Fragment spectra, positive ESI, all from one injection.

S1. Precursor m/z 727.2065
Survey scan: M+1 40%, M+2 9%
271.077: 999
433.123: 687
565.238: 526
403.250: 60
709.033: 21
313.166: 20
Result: Ranked ion formulas (unconfirmed): C24H43N2O21S+, score 0.11; C37H35N4O10S+, score 0.11; C26H40N4O18P+, score 0.10. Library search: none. RT = 42.1 min Collision energy 35.

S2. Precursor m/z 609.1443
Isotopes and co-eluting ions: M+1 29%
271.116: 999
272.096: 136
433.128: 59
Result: Ion formula probably C27H29O16+. A better scan would help confirm this. RT = 42.1 min Collision energy 35.

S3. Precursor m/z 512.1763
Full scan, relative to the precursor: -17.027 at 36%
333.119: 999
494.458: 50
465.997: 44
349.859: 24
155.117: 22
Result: Ranked ion formulas (unconfirmed): C23H30NO12+, score 0.53. Top candidate: [M+NH4]+ of C23H26O12. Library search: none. RT = 42.2 min Collision energy 35.

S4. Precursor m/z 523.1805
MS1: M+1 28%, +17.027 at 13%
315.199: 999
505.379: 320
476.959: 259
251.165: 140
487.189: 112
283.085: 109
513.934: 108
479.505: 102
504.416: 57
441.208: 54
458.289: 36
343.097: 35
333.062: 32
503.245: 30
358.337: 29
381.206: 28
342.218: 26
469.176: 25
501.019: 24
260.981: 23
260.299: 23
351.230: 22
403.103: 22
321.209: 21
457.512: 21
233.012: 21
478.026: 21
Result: Ion formula probably C25H31O12+. A better scan would help confirm this. Some main peaks are unassigned, so the spectrum may be mixed. RT = 42.4 min Collision energy 35.

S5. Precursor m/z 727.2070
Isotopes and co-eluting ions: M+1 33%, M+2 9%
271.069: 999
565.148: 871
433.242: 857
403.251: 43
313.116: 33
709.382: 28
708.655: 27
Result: Ranked ion formulas (unconfirmed): C24H43N2O21S+, score 0.63. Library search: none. RT = 42.4 min Collision energy 35.

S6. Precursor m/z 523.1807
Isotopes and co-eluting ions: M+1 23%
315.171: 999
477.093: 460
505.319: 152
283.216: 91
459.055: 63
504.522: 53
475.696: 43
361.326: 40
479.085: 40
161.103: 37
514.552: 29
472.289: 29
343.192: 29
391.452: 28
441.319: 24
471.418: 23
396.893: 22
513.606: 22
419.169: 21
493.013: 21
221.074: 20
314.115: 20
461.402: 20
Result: Ion formula probably C25H31O12+. A better scan would help confirm this. Some main peaks are unassigned, so the spectrum may be mixed. RT = 42.5 min Collision energy 35.

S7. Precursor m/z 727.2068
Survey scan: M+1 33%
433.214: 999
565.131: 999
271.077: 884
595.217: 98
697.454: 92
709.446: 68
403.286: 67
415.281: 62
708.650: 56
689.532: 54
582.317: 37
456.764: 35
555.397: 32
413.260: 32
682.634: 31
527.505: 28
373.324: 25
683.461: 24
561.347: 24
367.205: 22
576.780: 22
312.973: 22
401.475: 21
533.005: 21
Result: Ranked ion formulas (unconfirmed): C26H40N4O18P+, score 0.10. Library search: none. RT = 42.6 min Collision energy 35.

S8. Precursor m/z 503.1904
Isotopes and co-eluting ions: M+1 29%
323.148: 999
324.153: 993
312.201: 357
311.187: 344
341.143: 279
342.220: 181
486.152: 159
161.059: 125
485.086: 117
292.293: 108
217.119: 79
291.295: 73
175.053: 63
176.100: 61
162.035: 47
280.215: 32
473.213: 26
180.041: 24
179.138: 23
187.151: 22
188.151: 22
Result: No confident formula. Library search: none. RT = 42.7 min Collision energy 35.

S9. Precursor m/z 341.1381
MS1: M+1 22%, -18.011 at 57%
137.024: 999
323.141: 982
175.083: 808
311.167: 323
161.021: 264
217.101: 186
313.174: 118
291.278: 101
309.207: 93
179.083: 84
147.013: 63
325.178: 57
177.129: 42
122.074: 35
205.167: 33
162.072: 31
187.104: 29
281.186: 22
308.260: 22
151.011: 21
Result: Ion formula probably C20H21O5+. Some main peaks are unassigned, so the spectrum may be mixed. RT = 42.8 min Collision energy 35.

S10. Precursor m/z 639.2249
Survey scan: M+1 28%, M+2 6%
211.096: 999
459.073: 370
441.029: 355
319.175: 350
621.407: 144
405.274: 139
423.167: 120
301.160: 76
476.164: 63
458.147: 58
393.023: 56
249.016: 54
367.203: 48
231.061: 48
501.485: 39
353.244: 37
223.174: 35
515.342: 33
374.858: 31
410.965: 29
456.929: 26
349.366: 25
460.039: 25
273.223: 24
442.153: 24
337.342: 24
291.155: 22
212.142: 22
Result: No confident formula. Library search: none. RT = 42.9 min Collision energy 35.

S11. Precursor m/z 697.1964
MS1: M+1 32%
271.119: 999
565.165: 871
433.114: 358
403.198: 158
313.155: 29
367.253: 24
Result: Ranked ion formulas (unconfirmed): C25H38N4O17P+, score 0.28. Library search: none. RT = 43.3 min Collision energy 35.

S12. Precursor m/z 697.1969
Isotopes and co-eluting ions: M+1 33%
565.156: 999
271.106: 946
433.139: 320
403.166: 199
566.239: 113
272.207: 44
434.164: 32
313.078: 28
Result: Ion formula probably C31H37O18+. RT = 43.4 min Collision energy 35.

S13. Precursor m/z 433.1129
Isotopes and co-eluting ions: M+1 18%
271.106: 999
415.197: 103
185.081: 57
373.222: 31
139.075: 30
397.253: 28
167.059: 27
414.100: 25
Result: No confident formula. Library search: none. RT = 44.8 min Collision energy 35.

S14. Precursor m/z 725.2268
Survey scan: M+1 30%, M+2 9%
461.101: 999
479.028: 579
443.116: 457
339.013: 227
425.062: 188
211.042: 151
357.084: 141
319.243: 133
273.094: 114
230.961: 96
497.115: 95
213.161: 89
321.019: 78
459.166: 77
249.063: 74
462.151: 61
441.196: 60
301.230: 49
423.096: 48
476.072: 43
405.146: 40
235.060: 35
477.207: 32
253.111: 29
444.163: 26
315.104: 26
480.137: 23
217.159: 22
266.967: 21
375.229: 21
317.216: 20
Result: Ranked ion formulas (unconfirmed): C27H42N4O17P+, score 0.17. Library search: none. RT = 44.8 min Collision energy 35.

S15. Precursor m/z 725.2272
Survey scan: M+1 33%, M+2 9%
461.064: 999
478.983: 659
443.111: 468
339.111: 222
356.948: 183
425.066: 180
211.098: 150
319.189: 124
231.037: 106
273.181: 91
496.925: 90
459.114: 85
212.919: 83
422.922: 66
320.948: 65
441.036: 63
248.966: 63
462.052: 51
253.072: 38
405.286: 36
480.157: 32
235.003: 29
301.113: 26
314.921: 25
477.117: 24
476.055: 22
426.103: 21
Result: Ranked ion formulas (unconfirmed): C27H42N4O17P+, score 0.18. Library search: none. RT = 44.9 min Collision energy 35.

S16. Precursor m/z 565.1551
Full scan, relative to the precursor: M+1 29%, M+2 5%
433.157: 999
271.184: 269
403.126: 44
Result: Ion formula probably C26H29O14+. A better scan would help confirm this. Some main peaks are unassigned, so the spectrum may be mixed. RT = 45.0 min Collision energy 35.

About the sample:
Listed for the study as a whole: Petroselinum crispum, blank sample
Acquired on: LTQ-FT (Thermo Fisher Scientific)
Sample: organism: Petroselinum crispum; cultivar: Paramount; tissue: root
Project: LC-MS analysis of parsley
